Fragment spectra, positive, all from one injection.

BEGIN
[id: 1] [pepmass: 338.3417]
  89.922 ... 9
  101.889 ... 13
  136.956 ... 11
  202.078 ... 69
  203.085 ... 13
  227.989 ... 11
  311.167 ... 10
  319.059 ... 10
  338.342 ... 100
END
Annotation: Ion formula probably C22H44NO+. This scan alone may not settle the call. Much of the strong signal is not assigned to this ion. Observed at 3.8 min. Energy setting: 21.

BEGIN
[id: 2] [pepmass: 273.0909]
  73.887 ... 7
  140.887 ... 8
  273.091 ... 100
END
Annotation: Ion formula probably C19H13O2+. This scan alone may not settle the call. Observed at 3.7 min. Energy setting: 21.

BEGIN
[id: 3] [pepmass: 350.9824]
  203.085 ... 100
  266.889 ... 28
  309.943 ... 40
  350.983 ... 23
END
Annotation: Reads as inorganic or metal-containing ion. This scan alone may not settle the call. Confidence 0.78. Observed at 3.7 min. Energy setting: 21.

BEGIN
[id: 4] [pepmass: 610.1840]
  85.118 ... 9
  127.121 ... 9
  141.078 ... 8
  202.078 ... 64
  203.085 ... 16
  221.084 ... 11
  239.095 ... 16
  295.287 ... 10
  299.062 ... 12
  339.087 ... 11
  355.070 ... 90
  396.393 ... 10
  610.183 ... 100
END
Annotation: Reads as siloxane background ion. Confidence 0.95. Observed at 3.8 min. Energy setting: 21.

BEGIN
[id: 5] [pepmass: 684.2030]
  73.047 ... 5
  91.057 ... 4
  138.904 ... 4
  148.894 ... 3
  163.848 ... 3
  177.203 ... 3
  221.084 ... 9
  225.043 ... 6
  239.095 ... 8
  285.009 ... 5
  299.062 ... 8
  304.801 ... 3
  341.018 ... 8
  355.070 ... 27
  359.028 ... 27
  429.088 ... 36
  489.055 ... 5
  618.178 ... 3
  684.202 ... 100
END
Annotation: Reads as siloxane background ion. Confidence 0.95. Observed at 3.8 min. Energy setting: 21.

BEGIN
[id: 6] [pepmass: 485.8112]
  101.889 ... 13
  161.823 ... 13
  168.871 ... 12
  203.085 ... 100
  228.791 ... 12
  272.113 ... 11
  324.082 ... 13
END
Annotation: Reads as inorganic or metal-containing ion. This scan alone may not settle the call. Confidence 0.78. Observed at 3.7 min. Energy setting: 21.

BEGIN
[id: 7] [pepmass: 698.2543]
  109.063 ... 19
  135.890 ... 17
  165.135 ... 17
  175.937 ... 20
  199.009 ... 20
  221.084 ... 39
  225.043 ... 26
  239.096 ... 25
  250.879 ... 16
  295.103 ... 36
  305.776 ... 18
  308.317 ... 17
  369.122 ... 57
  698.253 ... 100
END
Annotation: Reads as siloxane background ion. This scan alone may not settle the call. Confidence 0.93. Observed at 3.7 min. Energy setting: 21.

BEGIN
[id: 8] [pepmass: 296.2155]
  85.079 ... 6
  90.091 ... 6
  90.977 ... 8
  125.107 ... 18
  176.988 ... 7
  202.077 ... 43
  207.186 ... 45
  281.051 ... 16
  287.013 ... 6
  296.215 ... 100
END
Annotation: No confident match or formula. Observed at 3.8 min. Energy setting: 21.

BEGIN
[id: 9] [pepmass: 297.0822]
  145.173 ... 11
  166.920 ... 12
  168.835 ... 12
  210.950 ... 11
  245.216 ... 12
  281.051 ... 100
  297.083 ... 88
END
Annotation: Tentatively Fluzinamide, CNC(=O)N1CC(Oc2cccc(C(F)(F)F)c2)C1 (C12H13F3N2O2, [M+Na]+). Confidence 0.53. Observed at 3.8 min. Energy setting: 21.
Peaks:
  m/z 297.083 C12H13F3N2NaO2+ precursor
  m/z 281.051 C11H9F3N2NaO2+ loss of CH4

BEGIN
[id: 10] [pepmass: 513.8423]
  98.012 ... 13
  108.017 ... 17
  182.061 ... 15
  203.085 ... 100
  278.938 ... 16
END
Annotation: Reads as inorganic or metal-containing ion. This scan alone may not settle the call. Confidence 0.78. Observed at 3.7 min. Energy setting: 21.

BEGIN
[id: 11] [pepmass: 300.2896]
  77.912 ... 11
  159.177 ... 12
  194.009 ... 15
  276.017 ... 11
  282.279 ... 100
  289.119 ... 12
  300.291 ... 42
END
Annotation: C18H38NO2+; most likely C18H37NO2 as [M+H]+. No structure assigned. Confidence 0.74. Observed at 3.8 min. Energy setting: 21.
Peaks:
  m/z 300.291 C18H38NO2+ precursor
  m/z 282.279 C18H36NO+ loss of H2O

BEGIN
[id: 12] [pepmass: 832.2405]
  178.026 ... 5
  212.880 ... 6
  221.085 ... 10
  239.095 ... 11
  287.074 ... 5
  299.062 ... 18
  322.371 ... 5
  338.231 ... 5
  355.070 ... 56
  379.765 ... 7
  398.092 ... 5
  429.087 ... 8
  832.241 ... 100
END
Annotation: Reads as siloxane background ion. Confidence 0.95. Observed at 3.8 min. Energy setting: 21.

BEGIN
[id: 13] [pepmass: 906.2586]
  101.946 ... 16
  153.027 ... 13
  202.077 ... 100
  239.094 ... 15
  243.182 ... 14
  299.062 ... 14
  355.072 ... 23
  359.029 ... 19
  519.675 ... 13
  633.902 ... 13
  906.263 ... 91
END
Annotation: Reads as siloxane background ion. This scan alone may not settle the call. Confidence 0.93. Observed at 3.8 min. Energy setting: 21.

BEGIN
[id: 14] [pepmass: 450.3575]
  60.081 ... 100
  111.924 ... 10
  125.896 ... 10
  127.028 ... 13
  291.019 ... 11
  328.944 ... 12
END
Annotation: Ion formula probably C27H48NO4+. This scan alone may not settle the call. Confidence 0.83. Observed at 3.8 min. Energy setting: 21.
Peaks:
  m/z 60.081 C3H10N+

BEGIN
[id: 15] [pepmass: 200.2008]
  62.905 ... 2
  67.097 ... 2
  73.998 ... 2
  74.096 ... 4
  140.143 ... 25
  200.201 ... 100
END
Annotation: C12H26NO+; most likely C12H25NO as [M+H]+. No structure assigned. Confidence 0.83. Observed at 3.8 min. Energy setting: 21.
Peaks:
  m/z 200.201 C12H26NO+ precursor
  m/z 140.143 C9H18N+ loss of C3H8O
  m/z 74.096 C4H12N+

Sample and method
Organism: Homo sapiens; human cytomegalovirus
Acquired on: Thermo Orbitrap Exploris 240
This injection: method: positive mode, reversed phase C18; material: cultured primary fibroblast cells; treatment: HCMV infection with phosphonoacetic acid; strain: primary human foreskin fibroblasts (HFF); time: 72 hours post infection; dose: 100 ug/mL
Dataset: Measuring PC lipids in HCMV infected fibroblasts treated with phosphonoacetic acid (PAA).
